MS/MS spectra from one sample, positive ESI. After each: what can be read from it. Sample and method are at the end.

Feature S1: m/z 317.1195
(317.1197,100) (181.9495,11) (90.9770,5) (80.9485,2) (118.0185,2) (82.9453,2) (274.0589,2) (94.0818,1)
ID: Best ion formula, uncertain: C12H22NaO8+. Another ion of the same compound would help confirm this. tR 407 s.

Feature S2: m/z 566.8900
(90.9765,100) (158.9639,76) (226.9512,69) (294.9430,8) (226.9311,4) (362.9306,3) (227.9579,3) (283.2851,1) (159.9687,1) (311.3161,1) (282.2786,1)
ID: Reads as inorganic or metal-containing ion. Estimated probability 0.80. tR 412 s.

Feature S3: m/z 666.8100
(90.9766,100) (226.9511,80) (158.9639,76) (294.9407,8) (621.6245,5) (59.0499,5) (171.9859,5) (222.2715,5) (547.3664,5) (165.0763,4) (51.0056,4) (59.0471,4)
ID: Reads as inorganic or metal-containing ion. Estimated probability 0.80. tR 401 s.

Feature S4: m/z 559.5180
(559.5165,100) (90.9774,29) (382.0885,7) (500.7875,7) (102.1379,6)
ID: Reads as inorganic or metal-containing ion. A better scan would help confirm this. Estimated probability 0.70. tR 421 s.

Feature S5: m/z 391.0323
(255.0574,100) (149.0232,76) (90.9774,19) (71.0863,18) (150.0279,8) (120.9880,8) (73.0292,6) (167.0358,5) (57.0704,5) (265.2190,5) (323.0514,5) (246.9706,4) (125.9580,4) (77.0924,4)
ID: By mass alone: 73.0292 C3H5O2+, 71.0863 C5H11+. tR 417 s.

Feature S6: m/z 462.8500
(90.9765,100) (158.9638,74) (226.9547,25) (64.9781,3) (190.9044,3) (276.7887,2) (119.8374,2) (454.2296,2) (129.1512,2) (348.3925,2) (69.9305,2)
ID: Reads as salt cluster ion (C4H8O10Cl2Na6K+). Estimated probability 0.87. tR 406 s.

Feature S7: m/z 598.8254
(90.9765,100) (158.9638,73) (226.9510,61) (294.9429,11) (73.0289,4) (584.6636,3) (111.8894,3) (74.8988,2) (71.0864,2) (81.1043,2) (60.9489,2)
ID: Reads as inorganic or metal-containing ion. Estimated probability 0.80. tR 394 s.

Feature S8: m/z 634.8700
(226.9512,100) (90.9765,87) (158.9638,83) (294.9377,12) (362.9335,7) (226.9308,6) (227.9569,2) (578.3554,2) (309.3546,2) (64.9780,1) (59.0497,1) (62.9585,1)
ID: Reads as inorganic or metal-containing ion. Estimated probability 0.80. tR 408 s.

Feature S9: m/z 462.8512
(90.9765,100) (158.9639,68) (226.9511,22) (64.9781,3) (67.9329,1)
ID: Reads as salt cluster ion (C4H8O10Cl2Na6K+). Estimated probability 0.87. tR 395 s.

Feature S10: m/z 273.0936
(273.0937,100) [C10H18NaO7+ (precursor)] (150.1025,7) (88.0763,1) (90.9775,1) (233.0785,1) (71.0501,1) [C4H7O+] (142.9550,1) (68.0501,1)
ID: Best ion formula, uncertain: C10H18NaO7+. Another ion of the same compound would help confirm this. Estimated probability 0.52. tR 394 s.

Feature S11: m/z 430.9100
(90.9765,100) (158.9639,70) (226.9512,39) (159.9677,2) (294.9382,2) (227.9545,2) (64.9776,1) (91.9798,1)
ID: Reads as inorganic or metal-containing ion. Estimated probability 0.80. tR 414 s.

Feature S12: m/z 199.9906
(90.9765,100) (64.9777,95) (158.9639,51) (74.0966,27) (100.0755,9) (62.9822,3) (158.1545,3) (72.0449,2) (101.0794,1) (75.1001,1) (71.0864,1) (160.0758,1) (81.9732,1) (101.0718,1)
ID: Reads as inorganic or metal-containing ion. Estimated probability 0.80. tR 411 s.

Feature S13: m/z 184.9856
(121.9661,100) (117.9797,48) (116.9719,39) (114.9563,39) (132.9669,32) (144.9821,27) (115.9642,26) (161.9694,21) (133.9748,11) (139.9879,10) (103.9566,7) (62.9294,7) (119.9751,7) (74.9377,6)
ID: Reads as inorganic or metal-containing ion. Estimated probability 0.80. tR 395 s.

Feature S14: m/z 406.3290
(406.3292,100) [C25H44NO3+ (precursor)] (360.3233,84) [C24H42NO+ (loss of CH2O2)] (361.3273,23) (203.0683,13) (135.0041,7) (73.0291,6) [C3H5O2+] (184.8910,4) (375.4083,4) (310.8134,3) (366.0821,3) (280.3165,3) (293.8978,3) (62.9823,3) (114.9216,3)
ID: Best ion formula, uncertain: C25H44NO3+. A better scan would help confirm this. Estimated probability 0.75. tR 399 s.
Chance of each structure for C25H43NO3 [M+H]+: 0.24 2-amino-3-(4-hexadecoxyphenyl)propanoic acid, CCCCCCCCCCCCCCCCOc1ccc(CC(N)C(=O)O)cc1; 0.06 2-(hexadecylamino)-3-(4-hydroxyphenyl)propanoic acid, CCCCCCCCCCCCCCCCNC(Cc1ccc(O)cc1)C(=O)O; 0.03 2-(1-methyl-4-octadecanoylpyrrol-2-yl)acetic acid, CCCCCCCCCCCCCCCCCC(=O)c1cc(CC(=O)O)n(C)c1; 0.67 other

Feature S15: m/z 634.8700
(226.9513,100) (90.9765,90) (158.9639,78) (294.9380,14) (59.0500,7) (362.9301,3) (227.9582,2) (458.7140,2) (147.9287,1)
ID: Reads as inorganic or metal-containing ion. Estimated probability 0.80. tR 398 s.

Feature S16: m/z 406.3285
(406.3296,100) [C25H44NO3+ (precursor)] (360.3237,88) [C24H42NO+ (loss of CH2O2)] (361.3268,20) (203.0686,10) (135.0041,6) (90.9771,4) (265.9183,3) (360.2598,3) (73.0290,3) (180.9423,3) (75.0670,2)
ID: Best ion formula, uncertain: C25H44NO3+. A better scan would help confirm this. Estimated probability 0.82. tR 409 s.
Chance of each structure for C25H43NO3 [M+H]+: 0.24 2-amino-3-(4-hexadecoxyphenyl)propanoic acid, CCCCCCCCCCCCCCCCOc1ccc(CC(N)C(=O)O)cc1; 0.06 2-(hexadecylamino)-3-(4-hydroxyphenyl)propanoic acid, CCCCCCCCCCCCCCCCNC(Cc1ccc(O)cc1)C(=O)O; 0.03 2-(1-methyl-4-octadecanoylpyrrol-2-yl)acetic acid, CCCCCCCCCCCCCCCCCC(=O)c1cc(CC(=O)O)n(C)c1; 0.67 other

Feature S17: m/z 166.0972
(124.0870,100) [C6H10N3+ (loss of C2H2O)] (125.0821,75) (166.0994,31) (125.0729,11) (120.0819,10) (69.0454,10) [C3H5N2+ (loss of C5H7NO)] (148.0885,8) (83.0609,4) [C4H7N2+ (loss of C4H5NO)] (59.0610,4) [C2H7N2+] (125.9733,4) (122.0722,3) (107.0498,2) (150.8905,2) (102.9563,2)
ID: Likely formula C8H11N3O ([M+H]+, ion C8H12N3O+). A better scan would help confirm this. Estimated probability 0.90. tR 413 s.
Chance of each structure for C8H11N3O [M+H]+: 0.07 N-(2,5-dimethylpyrimidin-4-yl)acetamide, CC(=O)Nc1nc(C)ncc1C (in silico); 0.05 N-(4,6-dimethylpyrimidin-2-yl)acetamide, CC(=O)Nc1nc(C)cc(C)n1; 0.88 other

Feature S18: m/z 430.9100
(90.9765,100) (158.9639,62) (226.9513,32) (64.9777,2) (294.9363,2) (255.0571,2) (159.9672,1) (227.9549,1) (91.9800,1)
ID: Reads as inorganic or metal-containing ion. Estimated probability 0.80. tR 404 s.

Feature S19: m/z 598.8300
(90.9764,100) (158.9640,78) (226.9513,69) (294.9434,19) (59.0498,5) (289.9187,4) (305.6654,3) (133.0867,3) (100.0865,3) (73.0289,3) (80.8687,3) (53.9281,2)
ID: Reads as inorganic or metal-containing ion. Estimated probability 0.80. tR 405 s.

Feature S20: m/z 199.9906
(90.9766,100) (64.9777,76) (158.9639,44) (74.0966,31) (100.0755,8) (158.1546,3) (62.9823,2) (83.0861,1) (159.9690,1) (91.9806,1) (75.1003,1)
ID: Reads as inorganic or metal-containing ion. Estimated probability 0.80. tR 397 s.

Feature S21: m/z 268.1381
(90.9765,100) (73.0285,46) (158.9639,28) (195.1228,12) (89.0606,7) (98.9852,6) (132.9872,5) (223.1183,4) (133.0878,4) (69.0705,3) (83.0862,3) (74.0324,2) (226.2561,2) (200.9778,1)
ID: By mass alone: 89.0606 C4H9O2+, 73.0285 C3H5O2+. tR 403 s.

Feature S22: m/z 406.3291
(406.3290,100) [C25H44NO3+ (precursor)] (360.3232,92) [C24H42NO+ (loss of CH2O2)] (361.3267,25) (135.0045,14) (203.0668,11) (255.0606,5) (237.8063,3) (119.8825,3) (185.2266,3) (58.0725,2)
ID: Tentatively 2-(hexadecylamino)-3-(4-hydroxyphenyl)propanoic acid, CCCCCCCCCCCCCCCCNC(Cc1ccc(O)cc1)C(=O)O or a related isomer (C25H43NO3, [M+H]+). A better scan would help confirm this. Estimated probability 0.52. tR 420 s.
Chance of each structure for C25H43NO3 [M+H]+: 0.52 2-(hexadecylamino)-3-(4-hydroxyphenyl)propanoic acid, CCCCCCCCCCCCCCCCNC(Cc1ccc(O)cc1)C(=O)O; 0.03 2-amino-3-(4-hexadecoxyphenyl)propanoic acid, CCCCCCCCCCCCCCCCOc1ccc(CC(N)C(=O)O)cc1; 0.45 other

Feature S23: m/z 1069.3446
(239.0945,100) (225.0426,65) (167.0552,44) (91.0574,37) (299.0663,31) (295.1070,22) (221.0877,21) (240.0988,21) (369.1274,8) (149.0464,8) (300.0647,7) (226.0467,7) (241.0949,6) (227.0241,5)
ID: Reads as siloxane background ion. Estimated probability 0.95. tR 411 s.

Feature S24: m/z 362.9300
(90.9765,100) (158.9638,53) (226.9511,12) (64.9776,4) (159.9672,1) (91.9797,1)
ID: Reads as salt cluster ion (C2H9O10SNa6+). Estimated probability 0.97. tR 420 s.

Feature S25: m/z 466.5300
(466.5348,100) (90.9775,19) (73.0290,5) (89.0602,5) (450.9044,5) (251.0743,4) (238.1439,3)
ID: By mass alone: 89.0602 C4H9O2+, 73.0290 C3H5O2+. Possible markers: 89.0602 (polyethylene glycol unit). tR 398 s.

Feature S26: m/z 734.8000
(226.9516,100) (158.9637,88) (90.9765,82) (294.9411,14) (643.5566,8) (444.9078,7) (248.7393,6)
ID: Reads as salt cluster ion (C8H4O10Cl2F12Na6K+). Estimated probability 0.60. tR 405 s.

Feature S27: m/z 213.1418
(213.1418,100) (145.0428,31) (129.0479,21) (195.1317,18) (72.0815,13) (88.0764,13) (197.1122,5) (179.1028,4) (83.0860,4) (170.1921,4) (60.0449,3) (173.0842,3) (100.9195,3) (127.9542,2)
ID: Mass differences fit H2O to 195.1317. By mass alone: 83.0860 C6H11+, 72.0815 C4H10N+. tR 410 s.

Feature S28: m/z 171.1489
(171.1490,100) [C9H19N2O+ (precursor)] (89.0709,81) [C3H9N2O+ (loss of C6H10)] (72.0446,54) [C3H6NO+ (loss of C6H13N)] (83.0855,13) [C6H11+ (loss of C3H8N2O)] (62.9824,4) (55.0548,3) [C4H7+] (130.0630,2) (86.0606,2) (73.0484,2) (90.0748,2) (64.0163,2) (85.0765,1) (148.9285,1) (90.9769,1)
ID: Likely formula C9H18N2O ([M+H]+, ion C9H19N2O+). Estimated probability 0.89. tR 407 s.
Chance of each structure for C9H18N2O [M+H]+: 0.28 3-Cyclohexyl-1,1-dimethylurea, CN(C)C(=O)NC1CCCCC1; 0.72 other

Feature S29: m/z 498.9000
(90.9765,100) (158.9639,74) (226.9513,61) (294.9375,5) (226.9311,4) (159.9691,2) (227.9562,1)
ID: Reads as salt cluster ion (C7H3O10F6Na6+). Estimated probability 0.96. tR 404 s.

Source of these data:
Species: Homo sapiens
Instrument: Q Exactive
Preparation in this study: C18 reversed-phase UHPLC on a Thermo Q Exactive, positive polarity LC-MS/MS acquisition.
Material: feces
Method: C18 RP-UHPLC, positive mode, Q Exactive
Study: ONR HumanStudy
Keywords: Sleep
